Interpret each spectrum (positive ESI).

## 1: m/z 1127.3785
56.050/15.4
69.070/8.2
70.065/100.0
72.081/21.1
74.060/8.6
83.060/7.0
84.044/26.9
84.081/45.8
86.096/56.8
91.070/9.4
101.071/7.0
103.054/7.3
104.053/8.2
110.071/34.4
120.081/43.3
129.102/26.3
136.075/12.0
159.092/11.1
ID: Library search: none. Formula: undetermined. By mass alone: 159.092 C10H11N2+, 136.075 C8H10NO+, 129.102 C6H13N2O+, 120.081 C8H10N+, 110.071 C5H8N3+, 103.054 C8H7+, 101.071 C4H9N2O+, 86.096 C5H12N+, 84.081 C5H10N+, 84.044 C4H6NO+, 83.060 C4H7N2+, 74.060 C3H8NO+, 72.081 C4H10N+, 70.065 C4H8N+, 69.070 C5H9+, 56.050 C3H6N+. It comes off at 5.1 min.

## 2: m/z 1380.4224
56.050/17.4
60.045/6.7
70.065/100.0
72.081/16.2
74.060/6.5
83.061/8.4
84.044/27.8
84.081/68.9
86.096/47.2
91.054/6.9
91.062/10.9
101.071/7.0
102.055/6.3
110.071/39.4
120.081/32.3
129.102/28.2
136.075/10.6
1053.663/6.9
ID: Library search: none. Formula: undetermined. By mass alone: 136.075 C8H10NO+, 129.102 C6H13N2O+, 120.081 C8H10N+, 110.071 C5H8N3+, 102.055 C4H8NO2+, 101.071 C4H9N2O+, 91.054 C7H7+, 86.096 C5H12N+, 84.081 C5H10N+, 84.044 C4H6NO+, 83.061 C4H7N2+, 74.060 C3H8NO+, 72.081 C4H10N+, 70.065 C4H8N+, 60.045 C2H6NO+, 56.050 C3H6N+. It comes off at 5.1 min.

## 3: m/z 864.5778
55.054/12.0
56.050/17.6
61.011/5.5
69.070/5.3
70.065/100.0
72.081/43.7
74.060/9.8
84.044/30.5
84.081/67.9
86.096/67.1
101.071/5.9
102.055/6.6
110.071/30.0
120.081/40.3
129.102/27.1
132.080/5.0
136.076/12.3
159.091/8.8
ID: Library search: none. Formula: undetermined. By mass alone: 159.091 C10H11N2+, 136.076 C8H10NO+, 132.080 C9H10N+, 129.102 C6H13N2O+, 120.081 C8H10N+, 110.071 C5H8N3+, 102.055 C4H8NO2+, 101.071 C4H9N2O+, 86.096 C5H12N+, 84.081 C5H10N+, 84.044 C4H6NO+, 74.060 C3H8NO+, 72.081 C4H10N+, 70.065 C4H8N+, 69.070 C5H9+, 56.050 C3H6N+, 55.054 C4H7+. It comes off at 5.1 min.

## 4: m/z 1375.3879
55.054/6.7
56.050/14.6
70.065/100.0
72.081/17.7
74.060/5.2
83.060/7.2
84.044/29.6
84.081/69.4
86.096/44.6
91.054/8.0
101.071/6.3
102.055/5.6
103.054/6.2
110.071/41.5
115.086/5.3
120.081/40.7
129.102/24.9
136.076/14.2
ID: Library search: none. Formula: undetermined. By mass alone: 136.076 C8H10NO+, 129.102 C6H13N2O+, 120.081 C8H10N+, 115.086 C5H11N2O+, 110.071 C5H8N3+, 103.054 C8H7+, 102.055 C4H8NO2+, 101.071 C4H9N2O+, 91.054 C7H7+, 86.096 C5H12N+, 84.081 C5H10N+, 84.044 C4H6NO+, 83.060 C4H7N2+, 74.060 C3H8NO+, 72.081 C4H10N+, 70.065 C4H8N+, 56.050 C3H6N+, 55.054 C4H7+. It comes off at 5.1 min.

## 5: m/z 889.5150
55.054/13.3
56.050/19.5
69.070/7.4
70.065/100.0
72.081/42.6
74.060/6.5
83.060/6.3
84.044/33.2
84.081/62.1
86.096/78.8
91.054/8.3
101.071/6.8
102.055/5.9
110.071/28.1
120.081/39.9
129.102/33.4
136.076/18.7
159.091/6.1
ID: [M+H]+ of C47H68N8O9; a weak lead is CC(C)CC(N)C(=O)NC(CC(C)C)C(=O)NC(C(=O)NC(C(=O)NC(Cc1ccc(O)cc1)C(=O)N1CCCC1C(=O)NC(Cc1c[nH]c2ccccc12)C(=O)O)C(C)C)C(C)C or something close to it. A better scan would help confirm this. (p = 0.57). It comes off at 5.1 min.
Assigned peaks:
  55.054 C4H7+
  56.050 C3H6N+
  69.070 C5H9+
  70.065 C4H8N+
  72.081 C4H10N+
  74.060 C3H8NO+
  83.060 C4H7N2+
  84.044 C4H6NO+
  84.081 C5H10N+
  86.096 C5H12N+
  91.054 C7H7+
  101.071 C4H9N2O+
  102.055 C4H8NO2+
  110.071 C5H8N3+
  120.081 C8H10N+
  129.102 C6H13N2O+
  136.076 C8H10NO+
  159.091 C10H11N2+
Candidates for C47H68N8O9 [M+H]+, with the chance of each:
  CC(C)CC(N)C(=O)NC(CC(C)C)C(=O)NC(C(=O)NC(C(=O)NC(Cc1ccc(O)cc1)C(=O)N1CCCC1C(=O)NC(Cc1c[nH]c2ccccc12)C(=O)O)C(C)C)C(C)C (0.57)
  not listed (0.43)

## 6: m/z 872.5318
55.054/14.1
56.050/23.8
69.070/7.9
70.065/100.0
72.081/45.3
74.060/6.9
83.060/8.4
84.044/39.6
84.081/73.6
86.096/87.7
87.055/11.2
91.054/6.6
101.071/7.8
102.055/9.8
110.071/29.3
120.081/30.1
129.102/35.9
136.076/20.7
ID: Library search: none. Formula: undetermined. By mass alone: 136.076 C8H10NO+, 129.102 C6H13N2O+, 120.081 C8H10N+, 110.071 C5H8N3+, 102.055 C4H8NO2+, 101.071 C4H9N2O+, 91.054 C7H7+, 87.055 C3H7N2O+, 86.096 C5H12N+, 84.081 C5H10N+, 84.044 C4H6NO+, 83.060 C4H7N2+, 74.060 C3H8NO+, 72.081 C4H10N+, 70.065 C4H8N+, 69.070 C5H9+, 56.050 C3H6N+, 55.054 C4H7+. It comes off at 5.1 min.

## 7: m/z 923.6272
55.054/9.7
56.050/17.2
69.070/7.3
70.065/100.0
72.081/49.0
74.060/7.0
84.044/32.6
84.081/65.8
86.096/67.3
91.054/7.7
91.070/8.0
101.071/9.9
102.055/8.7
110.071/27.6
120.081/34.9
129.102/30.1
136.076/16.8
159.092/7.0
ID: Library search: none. Formula: undetermined. By mass alone: 136.076 C8H10NO+, 129.102 C6H13N2O+, 120.081 C8H10N+, 110.071 C5H8N3+, 102.055 C4H8NO2+, 101.071 C4H9N2O+, 91.054 C7H7+, 86.096 C5H12N+, 84.081 C5H10N+, 84.044 C4H6NO+, 74.060 C3H8NO+, 72.081 C4H10N+, 70.065 C4H8N+, 69.070 C5H9+, 56.050 C3H6N+, 55.054 C4H7+. It comes off at 5.1 min.

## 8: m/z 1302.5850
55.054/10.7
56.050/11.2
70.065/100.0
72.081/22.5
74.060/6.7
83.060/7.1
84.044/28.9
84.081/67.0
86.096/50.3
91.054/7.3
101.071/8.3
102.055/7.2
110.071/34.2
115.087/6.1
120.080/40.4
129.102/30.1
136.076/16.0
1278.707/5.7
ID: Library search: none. Formula: undetermined. By mass alone: 136.076 C8H10NO+, 129.102 C6H13N2O+, 120.080 C8H10N+, 115.087 C5H11N2O+, 110.071 C5H8N3+, 102.055 C4H8NO2+, 101.071 C4H9N2O+, 91.054 C7H7+, 86.096 C5H12N+, 84.081 C5H10N+, 84.044 C4H6NO+, 83.060 C4H7N2+, 74.060 C3H8NO+, 72.081 C4H10N+, 70.065 C4H8N+, 56.050 C3H6N+, 55.054 C4H7+. It comes off at 5.1 min.

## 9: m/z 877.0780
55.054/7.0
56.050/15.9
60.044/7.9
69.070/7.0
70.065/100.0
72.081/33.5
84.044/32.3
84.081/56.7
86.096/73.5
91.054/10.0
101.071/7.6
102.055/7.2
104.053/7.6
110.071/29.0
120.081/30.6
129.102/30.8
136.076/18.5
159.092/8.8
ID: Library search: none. Formula: undetermined. By mass alone: 136.076 C8H10NO+, 129.102 C6H13N2O+, 120.081 C8H10N+, 110.071 C5H8N3+, 102.055 C4H8NO2+, 101.071 C4H9N2O+, 91.054 C7H7+, 86.096 C5H12N+, 84.081 C5H10N+, 84.044 C4H6NO+, 72.081 C4H10N+, 70.065 C4H8N+, 69.070 C5H9+, 60.044 C2H6NO+, 56.050 C3H6N+, 55.054 C4H7+. It comes off at 5.1 min.

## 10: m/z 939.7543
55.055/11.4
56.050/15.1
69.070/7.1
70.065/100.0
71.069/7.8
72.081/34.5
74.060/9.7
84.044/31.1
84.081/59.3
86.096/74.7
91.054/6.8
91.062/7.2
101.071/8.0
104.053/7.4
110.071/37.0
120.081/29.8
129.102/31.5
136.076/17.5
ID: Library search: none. Formula: undetermined. By mass alone: 136.076 C8H10NO+, 129.102 C6H13N2O+, 120.081 C8H10N+, 110.071 C5H8N3+, 101.071 C4H9N2O+, 91.054 C7H7+, 86.096 C5H12N+, 84.081 C5H10N+, 84.044 C4H6NO+, 74.060 C3H8NO+, 72.081 C4H10N+, 70.065 C4H8N+, 69.070 C5H9+, 56.050 C3H6N+, 55.055 C4H7+. It comes off at 5.1 min.

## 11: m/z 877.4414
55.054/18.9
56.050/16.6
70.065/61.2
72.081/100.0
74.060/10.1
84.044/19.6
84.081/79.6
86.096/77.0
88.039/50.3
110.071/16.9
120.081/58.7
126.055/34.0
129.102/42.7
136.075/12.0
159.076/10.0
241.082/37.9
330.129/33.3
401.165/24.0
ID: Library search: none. Formula: undetermined. By mass alone: 159.076 C6H11N2O3+, 136.075 C8H10NO+, 129.102 C6H13N2O+, 126.055 C6H8NO2+, 120.081 C8H10N+, 110.071 C5H8N3+, 88.039 C3H6NO2+, 86.096 C5H12N+, 84.081 C5H10N+, 84.044 C4H6NO+, 74.060 C3H8NO+, 72.081 C4H10N+, 70.065 C4H8N+, 56.050 C3H6N+, 55.054 C4H7+. It comes off at 5.1 min.

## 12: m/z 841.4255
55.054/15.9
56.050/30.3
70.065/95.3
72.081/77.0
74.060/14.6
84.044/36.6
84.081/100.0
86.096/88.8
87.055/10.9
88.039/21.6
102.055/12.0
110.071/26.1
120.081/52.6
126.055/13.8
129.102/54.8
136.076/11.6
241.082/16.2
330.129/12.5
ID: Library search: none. Formula: undetermined. By mass alone: 136.076 C8H10NO+, 129.102 C6H13N2O+, 126.055 C6H8NO2+, 120.081 C8H10N+, 110.071 C5H8N3+, 102.055 C4H8NO2+, 88.039 C3H6NO2+, 87.055 C3H7N2O+, 86.096 C5H12N+, 84.081 C5H10N+, 84.044 C4H6NO+, 74.060 C3H8NO+, 72.081 C4H10N+, 70.065 C4H8N+, 56.050 C3H6N+, 55.054 C4H7+. It comes off at 5.1 min.

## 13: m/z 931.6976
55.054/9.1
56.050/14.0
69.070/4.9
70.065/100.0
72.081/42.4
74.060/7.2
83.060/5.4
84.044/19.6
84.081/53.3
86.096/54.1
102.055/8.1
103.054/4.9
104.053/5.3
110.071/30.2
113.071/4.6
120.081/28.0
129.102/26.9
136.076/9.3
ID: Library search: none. Formula: undetermined. By mass alone: 136.076 C8H10NO+, 129.102 C6H13N2O+, 120.081 C8H10N+, 110.071 C5H8N3+, 102.055 C4H8NO2+, 86.096 C5H12N+, 84.081 C5H10N+, 84.044 C4H6NO+, 83.060 C4H7N2+, 74.060 C3H8NO+, 72.081 C4H10N+, 70.065 C4H8N+, 56.050 C3H6N+, 55.054 C4H7+. It comes off at 5.2 min.

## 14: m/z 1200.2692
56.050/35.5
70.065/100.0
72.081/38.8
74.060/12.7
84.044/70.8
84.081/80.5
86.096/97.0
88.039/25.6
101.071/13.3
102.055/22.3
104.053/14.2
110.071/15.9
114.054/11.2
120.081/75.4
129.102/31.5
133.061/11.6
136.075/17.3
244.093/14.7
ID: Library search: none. Formula: undetermined. By mass alone: 136.075 C8H10NO+, 129.102 C6H13N2O+, 120.081 C8H10N+, 114.054 C5H8NO2+, 110.071 C5H8N3+, 102.055 C4H8NO2+, 101.071 C4H9N2O+, 88.039 C3H6NO2+, 86.096 C5H12N+, 84.081 C5H10N+, 84.044 C4H6NO+, 74.060 C3H8NO+, 72.081 C4H10N+, 70.065 C4H8N+, 56.050 C3H6N+. It comes off at 5.2 min.

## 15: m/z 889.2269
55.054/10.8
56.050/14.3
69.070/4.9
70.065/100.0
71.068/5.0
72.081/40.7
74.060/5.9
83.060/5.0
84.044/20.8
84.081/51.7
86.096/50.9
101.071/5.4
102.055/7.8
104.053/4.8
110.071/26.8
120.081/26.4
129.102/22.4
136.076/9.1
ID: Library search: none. Formula: undetermined. By mass alone: 136.076 C8H10NO+, 129.102 C6H13N2O+, 120.081 C8H10N+, 110.071 C5H8N3+, 102.055 C4H8NO2+, 101.071 C4H9N2O+, 86.096 C5H12N+, 84.081 C5H10N+, 84.044 C4H6NO+, 74.060 C3H8NO+, 72.081 C4H10N+, 70.065 C4H8N+, 56.050 C3H6N+, 55.054 C4H7+. It comes off at 5.2 min.

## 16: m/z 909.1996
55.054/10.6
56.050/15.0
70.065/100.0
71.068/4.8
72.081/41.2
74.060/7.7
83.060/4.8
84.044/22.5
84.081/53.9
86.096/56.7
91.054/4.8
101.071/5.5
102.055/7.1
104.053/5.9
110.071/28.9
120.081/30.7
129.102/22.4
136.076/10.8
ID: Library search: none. Formula: undetermined. By mass alone: 136.076 C8H10NO+, 129.102 C6H13N2O+, 120.081 C8H10N+, 110.071 C5H8N3+, 102.055 C4H8NO2+, 101.071 C4H9N2O+, 86.096 C5H12N+, 84.081 C5H10N+, 84.044 C4H6NO+, 74.060 C3H8NO+, 72.081 C4H10N+, 70.065 C4H8N+, 56.050 C3H6N+, 55.054 C4H7+. It comes off at 5.2 min.

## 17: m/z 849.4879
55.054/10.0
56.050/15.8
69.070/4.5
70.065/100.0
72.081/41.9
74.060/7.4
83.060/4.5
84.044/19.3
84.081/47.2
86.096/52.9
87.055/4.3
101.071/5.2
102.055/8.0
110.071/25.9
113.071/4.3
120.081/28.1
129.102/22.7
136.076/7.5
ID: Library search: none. Formula: undetermined. By mass alone: 136.076 C8H10NO+, 129.102 C6H13N2O+, 120.081 C8H10N+, 110.071 C5H8N3+, 102.055 C4H8NO2+, 101.071 C4H9N2O+, 86.096 C5H12N+, 84.081 C5H10N+, 84.044 C4H6NO+, 74.060 C3H8NO+, 72.081 C4H10N+, 70.065 C4H8N+, 56.050 C3H6N+, 55.054 C4H7+. It comes off at 5.2 min.

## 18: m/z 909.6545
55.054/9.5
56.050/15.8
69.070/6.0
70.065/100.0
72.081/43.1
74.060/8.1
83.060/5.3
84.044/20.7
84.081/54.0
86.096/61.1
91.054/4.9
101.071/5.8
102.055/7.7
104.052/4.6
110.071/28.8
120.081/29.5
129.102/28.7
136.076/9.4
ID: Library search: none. Formula: undetermined. By mass alone: 136.076 C8H10NO+, 129.102 C6H13N2O+, 120.081 C8H10N+, 110.071 C5H8N3+, 102.055 C4H8NO2+, 101.071 C4H9N2O+, 86.096 C5H12N+, 84.081 C5H10N+, 84.044 C4H6NO+, 83.060 C4H7N2+, 74.060 C3H8NO+, 72.081 C4H10N+, 70.065 C4H8N+, 69.070 C5H9+, 56.050 C3H6N+, 55.054 C4H7+. It comes off at 5.2 min.

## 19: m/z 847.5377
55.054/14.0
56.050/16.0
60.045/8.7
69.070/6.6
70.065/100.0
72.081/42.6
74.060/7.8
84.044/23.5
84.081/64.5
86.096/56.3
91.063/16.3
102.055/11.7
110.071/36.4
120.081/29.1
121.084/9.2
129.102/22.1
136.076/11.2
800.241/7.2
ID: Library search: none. Formula: undetermined. By mass alone: 136.076 C8H10NO+, 129.102 C6H13N2O+, 120.081 C8H10N+, 110.071 C5H8N3+, 102.055 C4H8NO2+, 86.096 C5H12N+, 84.081 C5H10N+, 84.044 C4H6NO+, 74.060 C3H8NO+, 72.081 C4H10N+, 70.065 C4H8N+, 69.070 C5H9+, 60.045 C2H6NO+, 56.050 C3H6N+, 55.054 C4H7+. It comes off at 5.2 min.

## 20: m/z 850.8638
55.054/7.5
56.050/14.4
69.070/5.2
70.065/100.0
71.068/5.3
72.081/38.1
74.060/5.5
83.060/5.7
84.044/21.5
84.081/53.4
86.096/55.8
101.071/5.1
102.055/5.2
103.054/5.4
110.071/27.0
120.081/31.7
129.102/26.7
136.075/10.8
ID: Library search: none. Formula: undetermined. By mass alone: 136.075 C8H10NO+, 129.102 C6H13N2O+, 120.081 C8H10N+, 110.071 C5H8N3+, 103.054 C8H7+, 102.055 C4H8NO2+, 101.071 C4H9N2O+, 86.096 C5H12N+, 84.081 C5H10N+, 84.044 C4H6NO+, 83.060 C4H7N2+, 74.060 C3H8NO+, 72.081 C4H10N+, 70.065 C4H8N+, 69.070 C5H9+, 56.050 C3H6N+, 55.054 C4H7+. It comes off at 5.2 min.

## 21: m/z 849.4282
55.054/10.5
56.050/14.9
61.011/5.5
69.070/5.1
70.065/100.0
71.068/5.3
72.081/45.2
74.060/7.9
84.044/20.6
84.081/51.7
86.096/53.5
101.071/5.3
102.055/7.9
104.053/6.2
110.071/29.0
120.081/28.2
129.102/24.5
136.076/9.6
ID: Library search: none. Formula: undetermined. By mass alone: 136.076 C8H10NO+, 129.102 C6H13N2O+, 120.081 C8H10N+, 110.071 C5H8N3+, 102.055 C4H8NO2+, 101.071 C4H9N2O+, 86.096 C5H12N+, 84.081 C5H10N+, 84.044 C4H6NO+, 74.060 C3H8NO+, 72.081 C4H10N+, 70.065 C4H8N+, 69.070 C5H9+, 56.050 C3H6N+, 55.054 C4H7+. It comes off at 5.2 min.

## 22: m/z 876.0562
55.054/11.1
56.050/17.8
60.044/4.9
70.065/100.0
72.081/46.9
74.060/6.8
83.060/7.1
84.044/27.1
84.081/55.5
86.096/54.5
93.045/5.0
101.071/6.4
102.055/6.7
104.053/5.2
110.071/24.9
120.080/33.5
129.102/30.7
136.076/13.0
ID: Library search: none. Formula: undetermined. By mass alone: 136.076 C8H10NO+, 129.102 C6H13N2O+, 120.080 C8H10N+, 110.071 C5H8N3+, 102.055 C4H8NO2+, 101.071 C4H9N2O+, 86.096 C5H12N+, 84.081 C5H10N+, 84.044 C4H6NO+, 83.060 C4H7N2+, 74.060 C3H8NO+, 72.081 C4H10N+, 70.065 C4H8N+, 56.050 C3H6N+, 55.054 C4H7+. It comes off at 5.2 min.

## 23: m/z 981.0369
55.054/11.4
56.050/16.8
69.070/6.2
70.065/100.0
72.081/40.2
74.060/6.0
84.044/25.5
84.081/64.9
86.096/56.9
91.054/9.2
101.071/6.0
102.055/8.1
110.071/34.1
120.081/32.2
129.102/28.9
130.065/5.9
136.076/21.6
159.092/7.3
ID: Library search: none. Formula: undetermined. By mass alone: 159.092 C10H11N2+, 136.076 C8H10NO+, 130.065 C9H8N+, 129.102 C6H13N2O+, 120.081 C8H10N+, 110.071 C5H8N3+, 102.055 C4H8NO2+, 101.071 C4H9N2O+, 91.054 C7H7+, 86.096 C5H12N+, 84.081 C5H10N+, 84.044 C4H6NO+, 74.060 C3H8NO+, 72.081 C4H10N+, 70.065 C4H8N+, 69.070 C5H9+, 56.050 C3H6N+, 55.054 C4H7+. It comes off at 5.2 min.

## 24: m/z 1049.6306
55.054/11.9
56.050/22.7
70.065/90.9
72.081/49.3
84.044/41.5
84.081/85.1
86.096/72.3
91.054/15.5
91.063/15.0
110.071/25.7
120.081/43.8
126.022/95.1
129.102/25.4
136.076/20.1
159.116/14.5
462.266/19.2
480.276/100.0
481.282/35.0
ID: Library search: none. Formula: undetermined. By mass alone: 159.116 C12H15+, 136.076 C8H10NO+, 129.102 C6H13N2O+, 120.081 C8H10N+, 110.071 C5H8N3+, 91.054 C7H7+, 86.096 C5H12N+, 84.081 C5H10N+, 84.044 C4H6NO+, 72.081 C4H10N+, 70.065 C4H8N+, 56.050 C3H6N+, 55.054 C4H7+. It comes off at 5.2 min.

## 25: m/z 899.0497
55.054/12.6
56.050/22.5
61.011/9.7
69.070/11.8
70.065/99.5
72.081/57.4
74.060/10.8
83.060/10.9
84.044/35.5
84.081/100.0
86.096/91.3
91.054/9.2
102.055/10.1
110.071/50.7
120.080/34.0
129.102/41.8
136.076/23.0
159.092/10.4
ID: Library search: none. Formula: undetermined. By mass alone: 159.092 C10H11N2+, 136.076 C8H10NO+, 129.102 C6H13N2O+, 120.080 C8H10N+, 110.071 C5H8N3+, 102.055 C4H8NO2+, 91.054 C7H7+, 86.096 C5H12N+, 84.081 C5H10N+, 84.044 C4H6NO+, 83.060 C4H7N2+, 74.060 C3H8NO+, 72.081 C4H10N+, 70.065 C4H8N+, 69.070 C5H9+, 56.050 C3H6N+, 55.054 C4H7+. It comes off at 5.2 min.

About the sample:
Organism: Mus musculus
Mass spectrometer: Q Exactive
Run details: extract: 70% methanol; material: ileum
Study: BAAT knockout mouse metabolome
Keywords: Mouse, bile acid, BAAT
